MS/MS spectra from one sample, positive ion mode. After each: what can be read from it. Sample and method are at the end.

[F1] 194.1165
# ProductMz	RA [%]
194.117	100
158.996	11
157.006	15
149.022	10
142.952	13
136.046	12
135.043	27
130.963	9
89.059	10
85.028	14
Best ion formula, uncertain: C11H16NO2+. Retention time: 5.8 min.

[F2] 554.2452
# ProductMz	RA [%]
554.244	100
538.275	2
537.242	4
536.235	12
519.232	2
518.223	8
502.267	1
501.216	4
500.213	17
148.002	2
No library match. Candidate ion formulas, none certain: C27H37N3NaO8+ (76% of fragment height); C27H35F3N3O6+ (79% of fragment height). If right, neutral C27H37N3O8, [M+Na]+. Losses from the precursor: H2O to 536.235, 2 H2O to 518.223, 3 H2O to 500.213. Retention time: 5.9 min.

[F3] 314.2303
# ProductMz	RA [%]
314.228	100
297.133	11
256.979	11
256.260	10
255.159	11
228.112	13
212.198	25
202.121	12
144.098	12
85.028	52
The ion is C17H32NO4+. This scan alone may not settle the call. Retention time: 5.9 min.

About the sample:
Species: Mus musculus
MS platform: maXis
Study: CalTech murine model autism study
